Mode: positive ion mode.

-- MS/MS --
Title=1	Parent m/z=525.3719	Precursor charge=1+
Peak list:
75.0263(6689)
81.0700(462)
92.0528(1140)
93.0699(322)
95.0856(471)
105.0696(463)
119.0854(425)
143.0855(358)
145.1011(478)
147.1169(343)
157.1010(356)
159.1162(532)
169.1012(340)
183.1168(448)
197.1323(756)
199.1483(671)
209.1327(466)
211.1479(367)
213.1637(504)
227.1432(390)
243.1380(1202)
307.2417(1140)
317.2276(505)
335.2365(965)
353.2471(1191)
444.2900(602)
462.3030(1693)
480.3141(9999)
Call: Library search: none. Candidate ion formulas, none certain: C29H53N2O4S+ 0.72. Under C29H53N2O4S+: fragment formulas: 480.3141 C27H46NO4S+, 462.3030 C27H44NO3S+, 353.2471 C16H37N2O4S+, 335.2365 C16H35N2O3S+, 307.2417 C15H35N2O2S+, 243.1380 C16H19O2+, 213.1637 C16H21+, 199.1483 C15H19+, 197.1323 C15H17+, 183.1168 C14H15+, 159.1162 C12H15+, 145.1011 C11H13+, 119.0854 C9H11+, 105.0696 C8H9+, 95.0856 C7H11+, 92.0528 C3H10NS+, 81.0700 C6H9+, 75.0263 C3H7S+. Precursor loses C2H7N to 480.3141. It comes off at 6.0 min.

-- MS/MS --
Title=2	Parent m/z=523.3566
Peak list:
55.0545(275)
69.0849(297)
75.0263(4638) "C3H7S+"
81.0699(649) "C6H9+"
86.0963(373)
91.0544(408) "C7H7+"
92.0528(980) "C3H10NS+"
92.1058(332)
93.0701(564) "C7H9+"
97.1015(370)
106.9502(355)
119.0852(408) "C9H11+"
128.9608(359)
143.0850(391)
145.1010(343)
170.2054(348)
184.0735(485)
185.1329(431) "C14H17+"
197.1327(518) "C15H17+"
229.1584(432) "C16H21O+"
243.1378(1074) "C16H19O2+"
270.2652(424)
351.2336(872)
460.2869(692) "C27H42NO3S+ (loss of C2H9NO)"
478.2981(9999) "C27H44NO4S+ (loss of C2H7N)"
Call: Ion formula probably C29H51N2O4S+. Another ion of the same compound would help confirm this. It comes off at 6.0 min.

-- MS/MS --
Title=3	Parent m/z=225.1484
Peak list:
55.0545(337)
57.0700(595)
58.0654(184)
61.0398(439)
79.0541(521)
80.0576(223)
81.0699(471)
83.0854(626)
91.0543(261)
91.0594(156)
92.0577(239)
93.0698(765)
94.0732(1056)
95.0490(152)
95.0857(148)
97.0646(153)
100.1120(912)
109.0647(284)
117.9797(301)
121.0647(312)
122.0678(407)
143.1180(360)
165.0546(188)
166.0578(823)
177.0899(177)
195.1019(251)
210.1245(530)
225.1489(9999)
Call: Likely formula C13H20O3 ([M+H]+, ion C13H21O3+). It comes off at 6.0 min.

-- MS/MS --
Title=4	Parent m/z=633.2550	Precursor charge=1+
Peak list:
104.1071(1044) "C5H14NO+"
120.0807(348)
136.0757(540) "C8H10NO+"
146.0598(353)
162.0906(378)
172.0753(370)
187.0870(350)
190.0865(489) "C11H12NO2+"
205.0972(703) "C11H13N2O2+"
211.1231(448) "C14H15N2+"
212.1311(939)
225.1028(1308) "C14H13N2O+"
226.1098(513)
227.1177(830) "C14H15N2O+"
239.1178(1107) "C15H15N2O+"
255.1126(1418) "C15H15N2O2+"
257.1296(366)
271.1438(952) "C16H19N2O2+"
283.1076(372)
284.1162(414)
285.1225(486) "C16H17N2O3+"
299.1387(9999) "C17H19N2O3+"
299.1716(502) "C13H23N4O4+"
327.1338(385)
411.1505(361)
427.1499(1102) "C22H23N2O7+"
429.1637(1390)
633.2551(9369) "precursor"
Call: Ion formula probably C33H37N4O9+. This spectrum alone may not be enough to confirm it. It comes off at 6.0 min.

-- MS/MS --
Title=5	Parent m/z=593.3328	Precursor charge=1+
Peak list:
96.0807(230)
120.0807(464) "C8H10N+"
121.0885(288)
124.0756(2341) "C7H10NO+"
134.0964(138)
136.0757(478) "C8H10NO+"
136.1120(191)
138.0913(742) "C8H12NO+"
162.0913(196)
164.0706(501) "C9H10NO2+"
180.1018(9999) "C10H14NO2+"
211.1232(105)
285.1601(172)
303.1701(5004) "C17H23N2O3+"
343.1646(508) "C19H23N2O4+"
344.1724(443)
468.2486(654) "C26H34N3O5+"
Call: Likely Urobilinogen, CCC1=C(C)C(Cc2[nH]c(Cc3[nH]c(CC4NC(=O)C(C)=C4CC)c(C)c3CCC(=O)O)c(CCC(=O)O)c2C)NC1=O (C33H44N4O6, [M+H]+). Class: Tetrapyrroles and derivatives. It comes off at 6.0 min.
Chance of each structure for C33H44N4O6 [M+H]+: 0.71 Urobilinogen, CCC1=C(C)C(Cc2[nH]c(Cc3[nH]c(CC4NC(=O)C(C)=C4CC)c(C)c3CCC(=O)O)c(CCC(=O)O)c2C)NC1=O; 0.06 CCC1=C(C)C(Cc2[nH]c(Cc3[nH]c(CC4NC(=O)C(CC)=C4C)c(C)c3CCC(=O)O)c(CCC(=O)O)c2C)NC1=O; 0.23 other

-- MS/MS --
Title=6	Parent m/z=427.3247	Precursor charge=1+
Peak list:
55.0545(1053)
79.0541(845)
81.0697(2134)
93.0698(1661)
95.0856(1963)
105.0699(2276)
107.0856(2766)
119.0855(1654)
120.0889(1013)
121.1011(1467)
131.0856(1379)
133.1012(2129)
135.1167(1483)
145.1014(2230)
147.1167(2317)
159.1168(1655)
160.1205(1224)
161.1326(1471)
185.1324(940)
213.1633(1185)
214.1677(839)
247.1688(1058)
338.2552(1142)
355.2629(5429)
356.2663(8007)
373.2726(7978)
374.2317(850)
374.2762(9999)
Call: The ion is C24H44NO5+. Class: Steroids and steroid derivatives. What was isolated is the M+1 isotope of that ion. It comes off at 6.1 min.

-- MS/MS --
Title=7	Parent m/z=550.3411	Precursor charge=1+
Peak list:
67.0543(1158) "C5H7+"
69.0700(1087) "C5H9+"
81.0699(2185) "C6H9+"
93.0699(1944) "C7H9+"
95.0855(1980) "C7H11+"
105.0700(2246) "C8H9+"
107.0856(2379) "C8H11+"
109.1014(2477) "C8H13+"
119.0854(1614) "C9H11+"
123.1170(1027) "C9H15+"
145.1013(3598) "C11H13+"
147.1170(1706) "C11H15+"
157.1012(1205) "C12H13+"
159.1168(2790) "C12H15+"
185.1328(1106) "C14H17+"
199.1479(1329) "C15H19+"
213.1630(1249) "C16H21+"
225.0427(1060) "C7H13O6S+"
227.1796(1147) "C17H23+"
253.1950(1459) "C19H25+"
281.2262(1094) "C21H29+"
363.3045(1102)
381.3149(9120)
399.3257(9999)
417.3362(6074)
470.3829(2761) "C27H52NO5+ (loss of SO3)"
479.2839(2448) "C27H43O5S+ (loss of H9NO3)"
497.2918(1219) "C27H45O6S+ (loss of 2 H2O + NH3)"
Call: The ion is C27H52NO8S+. Class: Steroids and steroid derivatives. It comes off at 6.1 min.

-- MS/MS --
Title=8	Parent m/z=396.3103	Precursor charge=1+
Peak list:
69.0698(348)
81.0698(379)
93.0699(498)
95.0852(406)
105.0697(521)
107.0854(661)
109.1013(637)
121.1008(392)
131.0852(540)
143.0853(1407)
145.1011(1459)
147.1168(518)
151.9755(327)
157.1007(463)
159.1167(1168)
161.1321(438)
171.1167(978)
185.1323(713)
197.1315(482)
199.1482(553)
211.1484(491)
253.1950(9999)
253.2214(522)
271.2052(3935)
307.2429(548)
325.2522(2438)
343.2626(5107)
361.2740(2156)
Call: Likely formula C23H38O4 ([M+NH4]+, ion C23H42NO4+). Much of the strong signal is not assigned to this ion. It comes off at 6.1 min.

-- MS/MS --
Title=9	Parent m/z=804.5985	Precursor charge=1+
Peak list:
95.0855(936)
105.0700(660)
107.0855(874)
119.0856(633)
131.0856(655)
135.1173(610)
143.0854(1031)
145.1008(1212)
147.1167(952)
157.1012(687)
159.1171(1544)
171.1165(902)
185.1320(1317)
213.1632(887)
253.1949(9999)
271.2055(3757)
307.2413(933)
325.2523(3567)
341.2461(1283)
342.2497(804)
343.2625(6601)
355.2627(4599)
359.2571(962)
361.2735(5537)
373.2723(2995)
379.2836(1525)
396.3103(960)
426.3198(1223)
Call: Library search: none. Formula: undetermined. Low-mass fragments fit 171.1165 C13H15+, 159.1171 C12H15+, 157.1012 C12H13+, 147.1167 C11H15+, 145.1008 C11H13+, 143.0854 C11H11+, 135.1173 C10H15+, 131.0856 C10H11+, 119.0856 C9H11+, 107.0855 C8H11+, 105.0700 C8H9+, 95.0855 C7H11+. It comes off at 6.1 min.

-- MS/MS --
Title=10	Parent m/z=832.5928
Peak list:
81.0701(895) "C6H9+"
91.0541(925) "C7H7+"
91.0593(1909)
95.0856(933) "C7H11+"
105.0697(1612) "C8H9+"
107.0851(1192) "C8H11+"
119.0858(1468) "C9H11+"
131.0854(1205) "C10H11+"
133.1010(1046) "C10H13+"
143.0858(897) "C11H11+"
145.1011(1455) "C11H13+"
157.1010(1415) "C12H13+"
159.1169(1883) "C12H15+"
171.1165(1318) "C13H15+"
185.1327(1498) "C14H17+"
197.1318(995) "C15H17+"
213.1648(1252)
227.1439(1332) "C16H19O+"
255.2102(1030) "C19H27+"
335.2369(1400) "C24H31O+"
353.2474(7035) "C24H33O2+"
355.2622(9999) "C24H35O2+"
355.3017(1211)
371.2575(7577) "C24H35O3+"
373.2729(6742) "C24H37O3+"
389.2680(3618) "C24H37O4+"
424.3058(4438) "C24H42NO5+"
426.3203(2470) "C24H44NO5+"
Call: Ion formula probably C48H82NO10+. Class: Steroids and steroid derivatives. It comes off at 6.1 min.

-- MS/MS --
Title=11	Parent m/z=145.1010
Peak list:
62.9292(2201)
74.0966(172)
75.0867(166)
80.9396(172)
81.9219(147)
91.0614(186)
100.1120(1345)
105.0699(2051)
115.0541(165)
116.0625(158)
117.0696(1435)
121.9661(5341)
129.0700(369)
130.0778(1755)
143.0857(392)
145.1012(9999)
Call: The ion is C11H13+. May be an in-source fragment. It comes off at 6.1 min.

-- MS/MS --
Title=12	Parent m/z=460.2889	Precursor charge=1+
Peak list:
55.0545(2871) "C4H7+"
67.0544(3154) "C5H7+"
69.0700(1405) "C5H9+"
81.0698(4694) "C6H9+"
85.0283(7201) "C4H5O2+"
86.0316(1511)
93.0700(2778) "C7H9+"
95.0853(4995) "C7H11+"
105.0700(3454) "C8H9+"
107.0854(4382) "C8H11+"
109.1009(2553) "C8H13+"
119.0855(3320) "C9H11+"
121.1013(3515) "C9H13+"
122.0270(2438) "C3H8NO2S+"
133.1011(2949) "C10H13+"
135.1171(2512) "C10H15+"
145.1011(2026) "C11H13+"
147.1168(2274) "C11H15+"
149.1322(1548) "C11H17+"
159.1168(2450) "C12H15+"
161.1326(2274) "C12H17+"
175.1481(2037) "C13H19+"
201.1640(4253) "C15H21+"
211.1478(1583) "C16H19+"
215.1797(1889) "C16H23+"
321.2581(2419) "C24H33+"
339.2680(3642) "C24H35O+"
460.2873(9999) "precursor"
Call: [M+H-2H2O]+ of C27H45NO5S; probably Cys-UDCA, CC(CCC(=O)NC(CS)C(=O)O)C1CCC2C3C(O)CC4CC(O)CCC4(C)C3CCC12C or a near isomer. Class: Steroids and steroid derivatives. It comes off at 6.1 min.
Chance of each structure for C27H45NO5S [M+H-2H2O]+: 0.27 Cys-UDCA, CC(CCC(=O)NC(CS)C(=O)O)C1CCC2C3C(O)CC4CC(O)CCC4(C)C3CCC12C; 0.08 CC(CCC(=O)N1CC(S(=O)(=O)O)C1)C1CCC2C3CCC4CC(O)CCC4(C)C3CCC12C; 0.03 Cys-HDCA, CC(CCC(=O)NC(CS)C(=O)O)C1CCC2C3CC(O)C4CC(O)CCC4(C)C3CCC12C (in silico); 0.62 other

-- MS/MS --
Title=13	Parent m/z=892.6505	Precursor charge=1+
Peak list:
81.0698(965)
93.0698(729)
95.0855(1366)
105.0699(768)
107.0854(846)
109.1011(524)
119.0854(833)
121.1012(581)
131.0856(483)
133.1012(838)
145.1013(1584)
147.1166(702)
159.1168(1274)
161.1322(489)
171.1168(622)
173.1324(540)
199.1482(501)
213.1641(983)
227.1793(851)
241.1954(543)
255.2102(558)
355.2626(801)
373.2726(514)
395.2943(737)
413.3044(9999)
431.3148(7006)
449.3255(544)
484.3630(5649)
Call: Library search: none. Formula: undetermined. Low-mass fragments fit 173.1324 C13H17+, 171.1168 C13H15+, 159.1168 C12H15+, 147.1166 C11H15+, 145.1013 C11H13+, 133.1012 C10H13+, 121.1012 C9H13+, 119.0854 C9H11+, 109.1011 C8H13+, 107.0854 C8H11+, 105.0699 C8H9+, 95.0855 C7H11+, 93.0698 C7H9+, 81.0698 C6H9+. It comes off at 6.2 min.

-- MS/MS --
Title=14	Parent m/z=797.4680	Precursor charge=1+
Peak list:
61.0286(2352) "C2H5O2+"
81.0698(2912) "C6H9+"
85.0284(4536) "C4H5O2+"
91.0390(1992) "C3H7O3+"
93.0699(2568) "C7H9+"
95.0127(3401) "C5H3O2+"
95.0855(6254) "C7H11+"
97.0285(1924) "C5H5O2+"
105.0698(2224) "C8H9+"
107.0855(4443) "C8H11+"
109.1012(4885) "C8H13+"
119.0855(2722) "C9H11+"
121.1012(3547) "C9H13+"
133.1012(3010) "C10H13+"
135.1169(2739) "C10H15+"
141.0182(9999) "C6H5O4+"
147.1168(2065) "C11H15+"
149.1324(2157) "C11H17+"
159.0291(1828) "C6H7O5+"
159.1169(2066) "C12H15+"
161.1325(2422) "C12H17+"
163.0600(2392) "C6H11O5+"
163.1482(2424) "C12H19+"
175.1480(2131) "C13H19+"
189.1637(2130) "C14H21+"
203.1796(3254) "C15H23+"
423.3621(8232) "C30H47O+"
441.3722(8383) "C30H49O2+"
Call: [M+H]+ of C42H68O14; a weak lead is Soyasaponin III, CC1(C)CC(O)C2(C)CCC3(C)C(=CCC4C5(C)CCC(OC6OC(C(=O)O)C(O)C(O)C6OC6OC(CO)C(O)C(O)C6O)C(C)(CO)C5CCC43C)C2C1 or something close to it. It comes off at 6.2 min.
Chance of each structure for C42H68O14 [M+H]+: 0.29 Soyasaponin III, CC1(C)CC(O)C2(C)CCC3(C)C(=CCC4C5(C)CCC(OC6OC(C(=O)O)C(O)C(O)C6OC6OC(CO)C(O)C(O)C6O)C(C)(CO)C5CCC43C)C2C1; 0.71 other

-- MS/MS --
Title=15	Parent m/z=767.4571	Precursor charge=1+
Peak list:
67.0544(1831) "C5H7+"
73.0284(2527) "C3H5O2+"
81.0698(4304) "C6H9+"
85.0282(2018) "C4H5O2+"
93.0700(3117) "C7H9+"
95.0127(3257) "C5H3O2+"
95.0855(8129) "C7H11+"
105.0698(2654) "C8H9+"
107.0855(5078) "C8H11+"
109.1012(5024) "C8H13+"
119.0856(3484) "C9H11+"
121.1012(4077) "C9H13+"
123.1168(1931) "C9H15+"
133.1012(3921) "C10H13+"
135.1167(2820) "C10H15+"
141.0183(9389) "C6H5O4+"
147.1169(2439) "C11H15+"
149.1325(2416) "C11H17+"
159.1169(2146) "C12H15+"
161.1324(2954) "C12H17+"
163.1480(2353) "C12H19+"
175.1483(1789) "C13H19+"
177.1637(1814) "C13H21+"
189.1635(2666) "C14H21+"
203.1797(3388) "C15H23+"
217.1955(2270) "C16H25+"
423.3617(9999) "C30H47O+"
441.3729(8490) "C30H49O2+"
Call: [M+H]+ of C41H66O13; probably Soyasaponin IV, CC1(C)CC(O)C2(C)CCC3(C)C(=CCC4C5(C)CCC(OC6OC(C(=O)O)C(O)C(O)C6OC6OCC(O)C(O)C6O)C(C)(CO)C5CCC43C)C2C1 or a near isomer. Class: Prenol lipids. It comes off at 6.2 min.
Chance of each structure for C41H66O13 [M+H]+: 0.18 Soyasaponin IV, CC1(C)CC(O)C2(C)CCC3(C)C(=CCC4C5(C)CCC(OC6OC(C(=O)O)C(O)C(O)C6OC6OCC(O)C(O)C6O)C(C)(CO)C5CCC43C)C2C1; 0.82 other

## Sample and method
Organism or sample type: Mus musculus
Acquired on: Q Exactive
Genotype: Baat knockout
Extract: 70% methanol
Material: feces
Project: BAAT knockout mouse metabolome
Tags: Mouse, bile acid, BAAT
